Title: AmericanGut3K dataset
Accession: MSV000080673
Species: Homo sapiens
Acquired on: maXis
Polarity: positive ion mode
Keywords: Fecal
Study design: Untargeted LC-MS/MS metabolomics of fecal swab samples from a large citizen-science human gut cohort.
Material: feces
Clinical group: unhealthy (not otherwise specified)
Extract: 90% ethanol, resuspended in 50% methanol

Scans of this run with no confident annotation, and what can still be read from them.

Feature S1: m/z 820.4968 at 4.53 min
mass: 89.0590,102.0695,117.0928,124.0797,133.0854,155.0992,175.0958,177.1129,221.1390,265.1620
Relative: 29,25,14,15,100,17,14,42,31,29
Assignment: Low-mass fragments fit 89.0590 C4H9O2+. Possible markers: 89.0590 (polyethylene glycol unit).

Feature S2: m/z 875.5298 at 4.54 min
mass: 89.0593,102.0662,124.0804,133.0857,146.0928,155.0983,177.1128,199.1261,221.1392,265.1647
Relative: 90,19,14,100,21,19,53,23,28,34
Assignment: Low-mass fragments fit 89.0593 C4H9O2+. Possible markers: 89.0593 (polyethylene glycol unit).

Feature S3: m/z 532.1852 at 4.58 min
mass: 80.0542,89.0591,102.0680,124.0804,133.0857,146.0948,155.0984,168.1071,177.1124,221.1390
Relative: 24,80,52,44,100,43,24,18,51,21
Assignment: Low-mass fragments fit 89.0591 C4H9O2+. Possible markers: 89.0591 (polyethylene glycol unit).

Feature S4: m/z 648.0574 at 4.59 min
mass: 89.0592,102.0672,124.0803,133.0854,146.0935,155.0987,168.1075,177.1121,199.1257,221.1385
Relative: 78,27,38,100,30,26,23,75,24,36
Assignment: Low-mass fragments fit 89.0592 C4H9O2+. Possible markers: 89.0592 (polyethylene glycol unit).

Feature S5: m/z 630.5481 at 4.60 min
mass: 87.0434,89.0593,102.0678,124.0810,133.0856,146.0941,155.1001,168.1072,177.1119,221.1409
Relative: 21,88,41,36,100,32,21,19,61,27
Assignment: Low-mass fragments fit 89.0593 C4H9O2+, 87.0434 C4H7O2+. Possible markers: 89.0593 (polyethylene glycol unit).

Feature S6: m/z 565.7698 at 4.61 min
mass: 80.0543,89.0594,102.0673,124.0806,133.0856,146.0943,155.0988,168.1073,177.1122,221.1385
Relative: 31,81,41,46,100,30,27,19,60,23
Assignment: Low-mass fragments fit 89.0594 C4H9O2+. Possible markers: 89.0594 (polyethylene glycol unit).

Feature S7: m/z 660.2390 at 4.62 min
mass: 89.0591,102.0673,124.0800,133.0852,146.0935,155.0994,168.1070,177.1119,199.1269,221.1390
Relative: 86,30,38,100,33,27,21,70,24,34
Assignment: Low-mass fragments fit 89.0591 C4H9O2+. Possible markers: 89.0591 (polyethylene glycol unit).

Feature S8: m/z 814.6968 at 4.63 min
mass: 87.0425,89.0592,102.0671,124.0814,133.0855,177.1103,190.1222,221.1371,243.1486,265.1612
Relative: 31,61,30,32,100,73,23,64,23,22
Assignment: Low-mass fragments fit 89.0592 C4H9O2+. Possible markers: 89.0592 (polyethylene glycol unit).
